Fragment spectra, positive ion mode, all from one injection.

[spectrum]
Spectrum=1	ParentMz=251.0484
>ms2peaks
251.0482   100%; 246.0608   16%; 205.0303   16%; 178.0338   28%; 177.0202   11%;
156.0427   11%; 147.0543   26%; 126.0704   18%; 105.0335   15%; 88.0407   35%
Ranked ion formulas (unconfirmed): C11H11N2O3S+, score 0.33. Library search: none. It comes off at 1.7 min.

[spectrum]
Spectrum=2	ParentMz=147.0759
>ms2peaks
147.0764   100% (C5H11N2O3+ precursor); 131.0535   3%; 130.0857   43%; 130.0504   73% (C5H8NO3+ (loss of NH3)); 119.0500   4%;
104.0709   4% (C4H10NO2+ (loss of HNCO)); 102.0912   3%; 102.0680   3%; 84.0805   26%; 84.0433   32% (C4H6NO+ (loss of CH5NO2))
Likely Glutamine, NC(=O)CCC(N)C(=O)O (C5H10N2O3, [M+H]+). (p = 0.79). It comes off at 0.3 min.
Candidates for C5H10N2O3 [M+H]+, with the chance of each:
79% Glutamine, NC(=O)CCC(N)C(=O)O
21% not listed

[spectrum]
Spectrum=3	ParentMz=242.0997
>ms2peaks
242.1003   100% (C9H17NNaO5+ precursor); 224.0855   9%; 221.0616   6%; 220.9520   7%; 212.9569   7%;
195.0407   10%; 186.0905   13%; 170.0589   7%; 159.0518   7%; 133.0646   6% (C9H9O+ (loss of H8NNaO4))
Tentatively pantothenic acid, CC(C)(CO)C(O)C(=O)NCCC(=O)O or a related isomer (C9H17NO5, [M+Na]+). Another ion of the same compound would help confirm this. (p = 0.51). It comes off at 1.5 min.

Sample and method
Organism: Mus musculus
MS platform: Bruker impact HD (Q-TOF)
Time: embryonic day 17.5
Dataset: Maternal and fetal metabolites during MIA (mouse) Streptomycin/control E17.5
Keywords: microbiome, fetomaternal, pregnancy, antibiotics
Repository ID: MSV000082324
